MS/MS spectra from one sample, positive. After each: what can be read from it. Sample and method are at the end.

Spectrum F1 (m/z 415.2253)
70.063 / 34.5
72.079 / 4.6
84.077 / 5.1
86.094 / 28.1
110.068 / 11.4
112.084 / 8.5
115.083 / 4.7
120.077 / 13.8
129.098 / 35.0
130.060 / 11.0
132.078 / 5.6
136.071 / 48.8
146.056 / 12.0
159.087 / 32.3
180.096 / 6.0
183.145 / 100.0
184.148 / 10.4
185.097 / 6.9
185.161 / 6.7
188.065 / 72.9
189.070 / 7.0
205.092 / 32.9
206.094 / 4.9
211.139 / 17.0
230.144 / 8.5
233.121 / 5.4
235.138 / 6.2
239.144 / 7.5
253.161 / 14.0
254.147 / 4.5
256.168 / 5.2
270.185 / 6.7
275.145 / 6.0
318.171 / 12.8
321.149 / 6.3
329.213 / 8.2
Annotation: Best ion formula, uncertain: C23H31N2O5+. A better scan would help confirm this. Much of the strong signal is not assigned to this ion. It comes off at 213 s.

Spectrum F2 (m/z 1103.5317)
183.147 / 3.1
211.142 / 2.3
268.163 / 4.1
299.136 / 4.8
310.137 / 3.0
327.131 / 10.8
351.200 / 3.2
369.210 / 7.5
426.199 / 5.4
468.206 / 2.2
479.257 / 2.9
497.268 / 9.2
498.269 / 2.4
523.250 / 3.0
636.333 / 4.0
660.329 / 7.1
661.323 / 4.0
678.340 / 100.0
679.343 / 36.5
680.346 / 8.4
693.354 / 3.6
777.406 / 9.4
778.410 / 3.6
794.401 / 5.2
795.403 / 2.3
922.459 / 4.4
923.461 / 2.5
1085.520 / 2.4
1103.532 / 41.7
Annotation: Best ion formula, uncertain: C54H75N10O15+. It comes off at 216 s.

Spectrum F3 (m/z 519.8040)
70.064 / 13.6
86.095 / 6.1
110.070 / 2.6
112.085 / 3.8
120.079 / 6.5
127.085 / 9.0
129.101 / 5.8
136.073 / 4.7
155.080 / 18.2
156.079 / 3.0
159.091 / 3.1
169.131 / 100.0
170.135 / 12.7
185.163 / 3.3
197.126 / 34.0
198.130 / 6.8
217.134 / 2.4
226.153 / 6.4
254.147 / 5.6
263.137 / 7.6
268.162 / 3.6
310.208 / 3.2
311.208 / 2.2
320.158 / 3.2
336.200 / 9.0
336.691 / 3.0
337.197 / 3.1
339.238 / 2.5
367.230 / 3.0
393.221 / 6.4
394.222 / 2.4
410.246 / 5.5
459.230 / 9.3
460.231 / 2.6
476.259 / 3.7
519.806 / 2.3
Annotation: Small ions: 86.095 C5H12N+, 70.064 C4H8N+. It comes off at 217 s.

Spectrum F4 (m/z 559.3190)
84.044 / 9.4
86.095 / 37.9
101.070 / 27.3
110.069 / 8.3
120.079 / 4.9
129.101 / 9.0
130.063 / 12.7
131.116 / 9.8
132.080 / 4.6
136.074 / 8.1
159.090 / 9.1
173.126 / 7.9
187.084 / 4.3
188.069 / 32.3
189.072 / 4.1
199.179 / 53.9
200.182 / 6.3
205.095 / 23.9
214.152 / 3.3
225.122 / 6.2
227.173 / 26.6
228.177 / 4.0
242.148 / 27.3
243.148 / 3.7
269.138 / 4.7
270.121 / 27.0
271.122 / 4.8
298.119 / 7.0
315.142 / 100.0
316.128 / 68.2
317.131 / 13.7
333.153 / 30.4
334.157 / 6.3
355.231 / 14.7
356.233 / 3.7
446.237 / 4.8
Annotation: Small ions: 159.090 C10H11N2+, 101.070 C4H9N2O+, 86.095 C5H12N+, 84.044 C4H6NO+. It comes off at 218 s.

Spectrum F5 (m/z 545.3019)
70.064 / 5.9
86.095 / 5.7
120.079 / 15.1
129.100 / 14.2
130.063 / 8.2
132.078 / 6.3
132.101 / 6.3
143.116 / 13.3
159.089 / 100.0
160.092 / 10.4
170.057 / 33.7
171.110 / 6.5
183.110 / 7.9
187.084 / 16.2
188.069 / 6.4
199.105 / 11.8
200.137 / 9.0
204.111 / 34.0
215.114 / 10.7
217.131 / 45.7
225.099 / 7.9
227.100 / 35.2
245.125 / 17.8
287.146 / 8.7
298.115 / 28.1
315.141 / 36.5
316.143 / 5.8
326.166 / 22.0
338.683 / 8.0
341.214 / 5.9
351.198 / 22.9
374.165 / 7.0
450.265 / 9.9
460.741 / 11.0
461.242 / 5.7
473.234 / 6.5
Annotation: Small ions: 86.095 C5H12N+, 70.064 C4H8N+. It comes off at 221 s.

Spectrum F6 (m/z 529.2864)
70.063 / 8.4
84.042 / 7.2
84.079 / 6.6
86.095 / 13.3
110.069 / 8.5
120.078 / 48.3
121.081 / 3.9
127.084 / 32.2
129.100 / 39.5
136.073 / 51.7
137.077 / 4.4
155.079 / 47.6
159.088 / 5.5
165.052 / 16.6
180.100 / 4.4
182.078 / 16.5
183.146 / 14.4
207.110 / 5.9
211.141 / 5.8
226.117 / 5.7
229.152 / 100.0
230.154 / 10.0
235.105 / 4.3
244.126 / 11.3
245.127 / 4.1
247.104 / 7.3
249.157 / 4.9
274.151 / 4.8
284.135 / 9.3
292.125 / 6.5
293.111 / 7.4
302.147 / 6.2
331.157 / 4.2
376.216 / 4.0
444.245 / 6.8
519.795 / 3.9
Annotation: Small ions: 86.095 C5H12N+, 84.079 C5H10N+. It comes off at 221 s.

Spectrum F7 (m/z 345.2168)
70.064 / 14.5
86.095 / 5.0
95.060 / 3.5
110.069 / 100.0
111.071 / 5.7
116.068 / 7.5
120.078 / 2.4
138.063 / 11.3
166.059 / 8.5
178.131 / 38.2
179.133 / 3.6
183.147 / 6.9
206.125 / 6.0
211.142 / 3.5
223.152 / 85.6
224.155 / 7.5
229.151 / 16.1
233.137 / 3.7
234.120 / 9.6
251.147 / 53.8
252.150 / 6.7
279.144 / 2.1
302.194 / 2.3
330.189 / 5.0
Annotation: Probably not a sample metabolite as such: magnesium adduct ion, MgC13H34N2O5Na+. It comes off at 223 s.

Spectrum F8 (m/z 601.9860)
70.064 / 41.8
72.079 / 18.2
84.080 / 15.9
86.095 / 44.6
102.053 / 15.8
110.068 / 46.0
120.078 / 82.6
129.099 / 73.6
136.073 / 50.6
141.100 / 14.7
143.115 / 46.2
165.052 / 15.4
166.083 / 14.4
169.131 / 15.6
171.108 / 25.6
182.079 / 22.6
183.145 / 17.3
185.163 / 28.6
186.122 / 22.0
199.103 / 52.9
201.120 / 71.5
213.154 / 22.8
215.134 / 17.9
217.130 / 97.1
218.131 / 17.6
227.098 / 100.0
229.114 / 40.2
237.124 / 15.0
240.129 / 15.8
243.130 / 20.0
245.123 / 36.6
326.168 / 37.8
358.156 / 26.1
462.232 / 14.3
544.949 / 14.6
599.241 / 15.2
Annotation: Small ions: 84.080 C5H10N+, 72.079 C4H10N+, 70.064 C4H8N+. It comes off at 226 s.

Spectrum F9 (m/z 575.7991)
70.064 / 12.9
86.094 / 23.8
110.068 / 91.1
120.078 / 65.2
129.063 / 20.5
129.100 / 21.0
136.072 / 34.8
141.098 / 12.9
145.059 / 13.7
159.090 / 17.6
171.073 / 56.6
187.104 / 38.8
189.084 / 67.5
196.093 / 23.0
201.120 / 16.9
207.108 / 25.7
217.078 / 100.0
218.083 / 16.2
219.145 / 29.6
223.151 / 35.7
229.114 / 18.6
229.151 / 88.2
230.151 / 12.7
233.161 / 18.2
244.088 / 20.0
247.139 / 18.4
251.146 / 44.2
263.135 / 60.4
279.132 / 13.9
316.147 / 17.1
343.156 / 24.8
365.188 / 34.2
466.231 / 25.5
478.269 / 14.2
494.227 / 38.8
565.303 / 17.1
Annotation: Small ions: 145.059 C5H9N2O3+, 70.064 C4H8N+. It comes off at 228 s.

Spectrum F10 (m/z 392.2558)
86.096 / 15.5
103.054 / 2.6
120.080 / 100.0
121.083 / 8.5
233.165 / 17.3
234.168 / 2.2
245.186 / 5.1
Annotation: [M+H]+ of C21H33N3O4; a weak lead is Phe-Ile-Leu, CCC(C)C(NC(=O)C(N)Cc1ccccc1)C(=O)NC(CC(C)C)C(=O)O or something close to it. Likely class: Polypeptides. It comes off at 228 s.
Annotated peaks: 86.096 C5H12N+; 245.186 C12H25N2O3+

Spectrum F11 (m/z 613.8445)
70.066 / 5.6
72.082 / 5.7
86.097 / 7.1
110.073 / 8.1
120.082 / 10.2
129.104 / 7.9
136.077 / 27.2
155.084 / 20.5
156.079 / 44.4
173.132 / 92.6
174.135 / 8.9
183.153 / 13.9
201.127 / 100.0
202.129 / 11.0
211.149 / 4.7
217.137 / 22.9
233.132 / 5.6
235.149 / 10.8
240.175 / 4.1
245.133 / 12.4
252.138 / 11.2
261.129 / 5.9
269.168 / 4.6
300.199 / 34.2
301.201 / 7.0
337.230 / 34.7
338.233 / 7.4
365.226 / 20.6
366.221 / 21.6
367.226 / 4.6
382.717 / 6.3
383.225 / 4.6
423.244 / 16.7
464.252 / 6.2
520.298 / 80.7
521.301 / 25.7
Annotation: Small ions: 173.132 C13H17+, 156.079 C11H10N+, 155.084 C12H11+. It comes off at 230 s.

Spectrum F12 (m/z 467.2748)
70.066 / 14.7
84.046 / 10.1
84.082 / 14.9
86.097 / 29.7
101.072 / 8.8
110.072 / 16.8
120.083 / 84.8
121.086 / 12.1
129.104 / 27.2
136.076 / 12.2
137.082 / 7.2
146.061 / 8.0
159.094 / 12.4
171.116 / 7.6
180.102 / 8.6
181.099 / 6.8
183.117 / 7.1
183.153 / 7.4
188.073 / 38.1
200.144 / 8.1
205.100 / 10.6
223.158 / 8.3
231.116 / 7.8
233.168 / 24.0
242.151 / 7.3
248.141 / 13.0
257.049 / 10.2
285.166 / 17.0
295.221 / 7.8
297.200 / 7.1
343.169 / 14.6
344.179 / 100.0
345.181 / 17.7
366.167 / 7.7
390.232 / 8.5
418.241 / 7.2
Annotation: Small ions: 171.116 C13H15+, 136.076 C8H10NO+. It comes off at 233 s.

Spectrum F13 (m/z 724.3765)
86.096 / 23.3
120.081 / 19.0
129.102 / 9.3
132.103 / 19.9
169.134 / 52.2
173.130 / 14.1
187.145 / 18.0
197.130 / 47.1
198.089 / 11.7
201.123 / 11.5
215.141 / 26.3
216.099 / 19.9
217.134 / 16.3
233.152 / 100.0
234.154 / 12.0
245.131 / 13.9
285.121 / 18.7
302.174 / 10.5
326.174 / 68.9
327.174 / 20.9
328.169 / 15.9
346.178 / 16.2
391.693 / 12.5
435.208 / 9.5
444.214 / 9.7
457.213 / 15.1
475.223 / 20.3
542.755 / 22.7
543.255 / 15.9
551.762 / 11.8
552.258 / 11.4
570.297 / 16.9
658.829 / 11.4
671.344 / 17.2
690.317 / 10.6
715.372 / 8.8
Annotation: Small ions: 86.096 C5H12N+. It comes off at 233 s.

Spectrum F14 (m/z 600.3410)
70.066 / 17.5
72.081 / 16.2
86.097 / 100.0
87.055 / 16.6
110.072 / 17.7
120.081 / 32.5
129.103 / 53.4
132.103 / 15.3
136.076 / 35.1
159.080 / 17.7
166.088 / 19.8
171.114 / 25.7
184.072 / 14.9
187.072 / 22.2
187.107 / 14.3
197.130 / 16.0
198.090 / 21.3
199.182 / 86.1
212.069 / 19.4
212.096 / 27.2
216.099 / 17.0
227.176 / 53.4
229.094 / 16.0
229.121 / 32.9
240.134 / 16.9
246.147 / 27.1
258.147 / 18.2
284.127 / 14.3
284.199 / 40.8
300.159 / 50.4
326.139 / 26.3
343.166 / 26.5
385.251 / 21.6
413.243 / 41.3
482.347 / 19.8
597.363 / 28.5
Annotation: Small ions: 136.076 C8H10NO+, 87.055 C3H7N2O+, 86.097 C5H12N+, 72.081 C4H10N+, 70.066 C4H8N+. It comes off at 234 s.

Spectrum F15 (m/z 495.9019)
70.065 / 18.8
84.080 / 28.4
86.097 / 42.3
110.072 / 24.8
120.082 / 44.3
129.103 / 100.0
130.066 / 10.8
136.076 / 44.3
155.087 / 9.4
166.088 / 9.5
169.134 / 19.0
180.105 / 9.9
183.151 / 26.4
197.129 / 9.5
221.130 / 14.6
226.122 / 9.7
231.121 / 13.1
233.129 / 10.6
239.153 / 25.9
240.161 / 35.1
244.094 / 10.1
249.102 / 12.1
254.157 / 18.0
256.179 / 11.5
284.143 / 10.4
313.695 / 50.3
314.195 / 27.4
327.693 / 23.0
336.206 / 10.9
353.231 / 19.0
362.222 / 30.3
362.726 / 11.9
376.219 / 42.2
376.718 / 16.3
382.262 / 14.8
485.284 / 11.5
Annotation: Small ions: 136.076 C8H10NO+, 86.097 C5H12N+, 84.080 C5H10N+, 70.065 C4H8N+. It comes off at 234 s.

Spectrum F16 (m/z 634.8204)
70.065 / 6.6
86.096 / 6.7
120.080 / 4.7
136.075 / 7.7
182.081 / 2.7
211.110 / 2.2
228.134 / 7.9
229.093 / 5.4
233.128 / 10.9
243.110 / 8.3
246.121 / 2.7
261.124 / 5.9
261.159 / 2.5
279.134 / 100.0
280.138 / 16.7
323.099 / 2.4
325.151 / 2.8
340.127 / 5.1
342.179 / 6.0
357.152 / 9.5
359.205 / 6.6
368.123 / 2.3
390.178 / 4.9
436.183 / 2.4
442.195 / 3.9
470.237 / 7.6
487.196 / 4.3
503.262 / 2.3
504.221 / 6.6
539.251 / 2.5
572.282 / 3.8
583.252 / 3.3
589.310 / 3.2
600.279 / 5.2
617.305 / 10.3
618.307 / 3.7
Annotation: Small ions: 86.096 C5H12N+, 70.065 C4H8N+. It comes off at 235 s.

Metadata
Sample origin: Mus musculus
Acquired on: impact
Preparation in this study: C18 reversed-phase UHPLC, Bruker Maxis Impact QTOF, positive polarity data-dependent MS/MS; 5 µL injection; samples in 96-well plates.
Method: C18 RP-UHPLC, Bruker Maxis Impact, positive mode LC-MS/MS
Keywords: GNPS, Metabolomics, mus musculus
Accession: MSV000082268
